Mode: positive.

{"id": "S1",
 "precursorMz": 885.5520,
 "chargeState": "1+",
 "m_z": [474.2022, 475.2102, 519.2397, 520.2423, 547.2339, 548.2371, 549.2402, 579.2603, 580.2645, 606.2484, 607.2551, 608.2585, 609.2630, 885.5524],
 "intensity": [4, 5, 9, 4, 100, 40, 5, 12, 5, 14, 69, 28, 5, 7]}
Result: C55H73N4O6+; most likely C55H72N4O6 as [M+H]+. No structure assigned. Likely class: Tetrapyrroles and derivatives. Estimated probability 0.89. RT 415 s.
Assigned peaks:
519.2397 C32H31N4O3+
547.2339 C33H31N4O4+
579.2603 C34H35N4O5+
606.2484 C35H34N4O6+•
607.2551 C35H35N4O6+
885.5524 C55H73N4O6+ (precursor)
Chance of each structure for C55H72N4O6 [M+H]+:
0.30 C=CC1=C(C)C2=NC1=CC1=NC(=C(CC)C1=CO)C=c1[nH]c3c(c1C)C(=O)C(C(=O)OC)C=3C1=NC(=C2)C(C)C1CCC(=O)OCC=C(C)CCCC(C)CCCC(C)CCCC(C)C
0.07 C=CC1=C(C)C2=NC1=CC1=NC(=CC3=NC4=C(C5=NC(=C2)C(C)C5CCC(=O)OCC=C(C)CCCC(C)CCCC(C)CCCC(C)C)C(O)(C(=O)OC)C(=O)C4=C3C)C(CC)=C1C
0.04 C=CC1=C2C=C3N=C(C=c4[nH]c5c(c4C)C(=O)C(C(=O)OC)C=5C4=NC(=CC(=N2)C1=CO)C(C)C4CCC(=O)OCC=C(C)CCCC(C)CCCC(C)CCCC(C)C)C(CC)=C3C
0.59 none of these

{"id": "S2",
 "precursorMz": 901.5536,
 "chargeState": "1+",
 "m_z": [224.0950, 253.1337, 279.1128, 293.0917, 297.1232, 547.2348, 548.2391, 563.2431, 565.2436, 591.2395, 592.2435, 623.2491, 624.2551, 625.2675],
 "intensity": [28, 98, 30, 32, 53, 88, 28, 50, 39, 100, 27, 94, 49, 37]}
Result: Tentative composition C55H73N4O7+. This scan alone may not settle the call. Estimated probability 0.72. RT 417 s.
Assigned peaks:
224.0950 C14H12N2O+•
253.1337 C16H17N2O+
279.1128 C17H15N2O2+
293.0917 C17H13N2O3+
297.1232 C17H17N2O3+
547.2348 C33H31N4O4+
563.2431 C36H35O6+
565.2436 C33H33N4O5+
591.2395 C37H35O7+
623.2491 C35H35N4O7+
624.2551 C35H36N4O7+•
625.2675 C35H37N4O7+
Chance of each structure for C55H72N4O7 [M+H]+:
0.16 C=CC1=C(C)C2=NC1=CC1=NC(=C(CC)C1=CO)C=c1[nH]c3c(c1C)C(=O)C(O)(C(=O)OC)C=3C1=NC(=C2)C(C)C1CCC(=O)OCC=C(C)CCCC(C)CCCC(C)CCCC(C)C
0.84 none of these

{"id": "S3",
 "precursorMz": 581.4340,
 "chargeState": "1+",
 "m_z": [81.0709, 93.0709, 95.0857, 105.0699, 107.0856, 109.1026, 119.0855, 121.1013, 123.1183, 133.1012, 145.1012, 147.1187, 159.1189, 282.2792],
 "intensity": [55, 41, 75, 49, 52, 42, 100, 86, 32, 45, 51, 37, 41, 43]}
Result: C41H57O2+; most likely C41H56O2 as [M+H]+. No structure assigned. Estimated probability 0.71. RT 417 s.
Assigned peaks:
81.0709 C6H9+
93.0709 C7H9+
95.0857 C7H11+
105.0699 C8H9+
107.0856 C8H11+
119.0855 C9H11+
121.1013 C9H13+
133.1012 C10H13+
145.1012 C11H13+

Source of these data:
Sample origin: Zea mays
Acquired on: Q-Exactive
Preparation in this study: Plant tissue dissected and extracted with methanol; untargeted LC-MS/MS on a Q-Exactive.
Material: corn plant tissue
Treatment: untreated control
Extract: methanol
Study: Corn-Bacillus Interaction V
Accession: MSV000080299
